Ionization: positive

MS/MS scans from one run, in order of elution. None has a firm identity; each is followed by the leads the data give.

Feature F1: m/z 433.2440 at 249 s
245.1382:100[C12H21O5+ loss of C9H16O4] 227.1278:64[C12H19O4+] 415.2361:51 189.1107:23 397.2225:16[C21H33O7+ loss of 2 H2O] 125.0939:15 431.2428:15 171.1021:9[C9H15O3+] 246.1431:9 190.1156:8 317.1695:8 293.1365:7 107.0830:7 417.2663:6
Call: Best ion formula, uncertain: C21H37O9+. A better scan would help confirm this.

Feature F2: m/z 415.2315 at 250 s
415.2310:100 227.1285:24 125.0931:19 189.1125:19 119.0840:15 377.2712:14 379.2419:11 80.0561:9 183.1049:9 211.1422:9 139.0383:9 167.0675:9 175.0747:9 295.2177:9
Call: Best ion formula, uncertain: C21H35O8+. A better scan would help confirm this.

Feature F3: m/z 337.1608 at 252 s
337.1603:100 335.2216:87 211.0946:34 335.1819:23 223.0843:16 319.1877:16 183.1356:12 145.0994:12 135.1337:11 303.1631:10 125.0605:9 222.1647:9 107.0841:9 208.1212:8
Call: Best ion formula, uncertain: C16H26NaO6+. This spectrum alone may not be enough to confirm it.

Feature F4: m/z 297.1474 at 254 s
107.0494:100[C7H7O+ loss of C12H14O2] 133.0654:29[C9H9O+ loss of C10H12O2] 137.0948:17 121.0945:14 109.0993:14 239.1304:13 108.0508:12 202.1112:11 209.1138:11 257.0796:10 277.2083:10 266.1729:9 173.0596:9[C11H9O2+ loss of C8H12O] 174.1005:9
Call: Ion formula C19H21O3+; adduct and structure open. A better scan would help confirm this.

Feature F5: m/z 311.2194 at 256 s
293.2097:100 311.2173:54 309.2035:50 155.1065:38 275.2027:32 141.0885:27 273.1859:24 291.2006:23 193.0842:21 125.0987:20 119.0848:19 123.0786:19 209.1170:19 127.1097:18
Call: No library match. Formula: undetermined. Small ions: 119.0848 C9H11+.

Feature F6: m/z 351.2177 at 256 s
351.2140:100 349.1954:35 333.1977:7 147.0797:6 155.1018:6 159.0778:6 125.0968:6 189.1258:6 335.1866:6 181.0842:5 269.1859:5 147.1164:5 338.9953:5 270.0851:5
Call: Ion formula C20H31O5+; adduct and structure open. A better scan would help confirm this.

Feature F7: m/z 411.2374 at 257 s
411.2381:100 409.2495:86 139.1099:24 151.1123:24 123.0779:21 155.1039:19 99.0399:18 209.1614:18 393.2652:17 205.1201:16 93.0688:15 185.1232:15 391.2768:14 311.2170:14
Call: Best ion formula, uncertain: C22H35O7+. Much of the strong signal is not assigned to this ion.

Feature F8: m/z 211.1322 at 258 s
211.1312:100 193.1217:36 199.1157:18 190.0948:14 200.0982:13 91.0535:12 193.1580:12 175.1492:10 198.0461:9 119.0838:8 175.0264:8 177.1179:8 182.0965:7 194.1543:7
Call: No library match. Formula: undetermined. Mass differences fit H2O to 193.1217. Small ions: 91.0535 C7H7+. Commonly read as 91.0535 (benzyl or tropylium), though other structures fit.

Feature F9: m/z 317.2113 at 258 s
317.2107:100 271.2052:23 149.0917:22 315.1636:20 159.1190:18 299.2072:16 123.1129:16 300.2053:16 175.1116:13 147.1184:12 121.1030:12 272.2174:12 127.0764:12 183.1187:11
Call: Ion formula C20H29O3+; adduct and structure open.

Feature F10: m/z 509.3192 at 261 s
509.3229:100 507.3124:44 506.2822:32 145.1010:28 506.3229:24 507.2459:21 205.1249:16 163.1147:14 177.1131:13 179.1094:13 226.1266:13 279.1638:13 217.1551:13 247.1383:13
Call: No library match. Formula: undetermined. Small ions: 145.1010 C11H13+.

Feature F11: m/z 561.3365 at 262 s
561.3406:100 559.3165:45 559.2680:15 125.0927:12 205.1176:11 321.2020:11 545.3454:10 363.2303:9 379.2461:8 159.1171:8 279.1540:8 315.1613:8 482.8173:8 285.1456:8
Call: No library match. Formula: undetermined. Small ions: 159.1171 C12H15+.

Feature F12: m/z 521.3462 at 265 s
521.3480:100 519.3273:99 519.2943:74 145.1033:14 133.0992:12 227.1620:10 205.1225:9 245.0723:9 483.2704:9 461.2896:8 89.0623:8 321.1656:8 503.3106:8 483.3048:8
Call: Best ion formula, uncertain: C30H49O7+. A better scan would help confirm this.

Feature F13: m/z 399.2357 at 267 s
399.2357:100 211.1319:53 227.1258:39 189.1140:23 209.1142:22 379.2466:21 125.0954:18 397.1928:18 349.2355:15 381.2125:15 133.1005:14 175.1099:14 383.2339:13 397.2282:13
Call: Best ion formula, uncertain: C21H35O7+. A better scan would help confirm this.

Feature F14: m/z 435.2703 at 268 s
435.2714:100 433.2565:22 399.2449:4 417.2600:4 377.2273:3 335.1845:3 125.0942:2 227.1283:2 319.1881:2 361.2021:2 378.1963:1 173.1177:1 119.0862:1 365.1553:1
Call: Best ion formula, uncertain: C23H40NaO6+. A better scan would help confirm this.

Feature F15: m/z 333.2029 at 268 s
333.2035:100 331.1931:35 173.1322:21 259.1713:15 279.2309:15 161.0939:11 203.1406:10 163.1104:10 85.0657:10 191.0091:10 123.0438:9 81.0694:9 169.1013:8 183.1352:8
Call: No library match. Formula: undetermined. Small ions: 123.0438 C7H7O2+, 81.0694 C6H9+.

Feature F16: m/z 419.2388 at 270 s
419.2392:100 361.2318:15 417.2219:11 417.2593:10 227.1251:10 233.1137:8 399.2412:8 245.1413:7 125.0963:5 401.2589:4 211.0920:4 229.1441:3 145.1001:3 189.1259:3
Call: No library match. Formula: undetermined. Small ions: 125.0963 C8H13O+.

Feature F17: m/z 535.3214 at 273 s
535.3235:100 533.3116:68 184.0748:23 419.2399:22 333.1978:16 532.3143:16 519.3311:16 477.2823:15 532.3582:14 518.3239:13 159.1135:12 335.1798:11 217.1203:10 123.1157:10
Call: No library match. Formula: undetermined.

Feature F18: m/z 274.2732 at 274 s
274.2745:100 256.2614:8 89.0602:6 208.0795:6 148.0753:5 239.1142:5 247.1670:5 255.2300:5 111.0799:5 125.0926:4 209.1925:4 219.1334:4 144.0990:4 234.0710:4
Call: Best ion formula, uncertain: C16H36NO2+. A better scan would help confirm this.

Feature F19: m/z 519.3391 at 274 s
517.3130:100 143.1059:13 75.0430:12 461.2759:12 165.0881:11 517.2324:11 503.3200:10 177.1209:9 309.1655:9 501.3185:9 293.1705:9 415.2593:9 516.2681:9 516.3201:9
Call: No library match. Formula: undetermined.

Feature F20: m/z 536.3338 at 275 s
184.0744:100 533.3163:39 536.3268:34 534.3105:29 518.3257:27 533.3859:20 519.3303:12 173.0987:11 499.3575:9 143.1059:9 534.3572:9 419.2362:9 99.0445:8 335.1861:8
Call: Best ion formula, uncertain: C26H51NO8P+. A better scan would help confirm this.

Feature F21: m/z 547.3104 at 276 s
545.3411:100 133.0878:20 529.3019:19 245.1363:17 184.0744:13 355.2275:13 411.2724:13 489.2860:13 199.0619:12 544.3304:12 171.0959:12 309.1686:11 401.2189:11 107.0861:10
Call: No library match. Formula: undetermined.

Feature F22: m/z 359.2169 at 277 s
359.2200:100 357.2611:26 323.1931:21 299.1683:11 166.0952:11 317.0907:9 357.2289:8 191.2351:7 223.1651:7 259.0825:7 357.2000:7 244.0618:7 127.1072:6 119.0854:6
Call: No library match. Formula: undetermined. Small ions: 119.0854 C9H11+.

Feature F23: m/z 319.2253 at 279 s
319.2265:100[C20H31O3+ precursor] 301.2162:82[C20H29O2+ loss of H2O] 317.2125:70 273.2217:68[C19H29O+ loss of CH2O2] 255.2091:37[C19H27+ loss of CH2O2 + H2O] 193.1223:31[C12H17O2+ loss of C8H14O] 123.1172:27[C9H15+ loss of C11H16O3] 171.1365:24 317.1696:23 217.1228:16[C14H17O2+ loss of C6H14O] 145.1015:15[C11H13+ loss of C9H18O3] 302.2250:15 274.2229:14 256.2109:12
Call: Ion C20H31O3+, likely [M+H]+ of C20H30O3; structure open.
Candidates for C20H30O3 [M+H]+, with the chance of each: 0.17 Steviol, C=C1CC23CCC4C(C)(C(=O)O)CCCC4(C)C2CCC1(O)C3 | 0.04 12-Hydroxyabietic acid, CC(C)C1=CC2=CCC3C(C)(C(=O)O)CCCC3(C)C2CC1O | 0.04 C=CC1(C)C=C2CCC3C(C)(C(=O)O)CCCC3(C)C2CC1O | 0.75 other

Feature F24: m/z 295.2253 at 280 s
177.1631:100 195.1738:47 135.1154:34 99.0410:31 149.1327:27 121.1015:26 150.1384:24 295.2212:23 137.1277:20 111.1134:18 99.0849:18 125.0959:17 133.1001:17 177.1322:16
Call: Best ion formula, uncertain: C18H31O3+. A better scan would help confirm this.

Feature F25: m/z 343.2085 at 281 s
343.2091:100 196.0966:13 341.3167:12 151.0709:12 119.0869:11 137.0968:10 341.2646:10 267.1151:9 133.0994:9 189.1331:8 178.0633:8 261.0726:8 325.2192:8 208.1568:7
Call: Best ion formula, uncertain: C16H32NaO6+. This ion alone may not settle the call.

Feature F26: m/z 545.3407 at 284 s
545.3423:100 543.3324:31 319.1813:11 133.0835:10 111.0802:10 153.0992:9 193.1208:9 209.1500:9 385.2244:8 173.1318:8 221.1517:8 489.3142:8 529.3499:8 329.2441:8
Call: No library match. Formula: undetermined. Small ions: 173.1318 C13H17+, 111.0802 C7H11O+.

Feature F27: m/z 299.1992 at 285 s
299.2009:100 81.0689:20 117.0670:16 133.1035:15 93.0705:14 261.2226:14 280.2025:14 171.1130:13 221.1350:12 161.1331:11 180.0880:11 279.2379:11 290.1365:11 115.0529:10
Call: Best ion formula, uncertain: C20H27O2+. A better scan would help confirm this.

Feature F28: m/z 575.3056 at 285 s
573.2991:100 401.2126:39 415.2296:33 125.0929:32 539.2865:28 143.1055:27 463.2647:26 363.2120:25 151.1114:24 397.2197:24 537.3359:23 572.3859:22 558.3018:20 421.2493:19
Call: Best ion formula, uncertain: C28H47O12+. A better scan would help confirm this.

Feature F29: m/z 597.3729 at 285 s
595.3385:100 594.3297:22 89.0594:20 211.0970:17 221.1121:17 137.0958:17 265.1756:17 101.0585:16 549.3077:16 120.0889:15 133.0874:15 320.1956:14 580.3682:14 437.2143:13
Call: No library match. Formula: undetermined. Small ions: 137.0958 C9H13O+, 89.0594 C4H9O2+. Commonly read as 89.0594 (polyethylene glycol unit), though other structures fit.
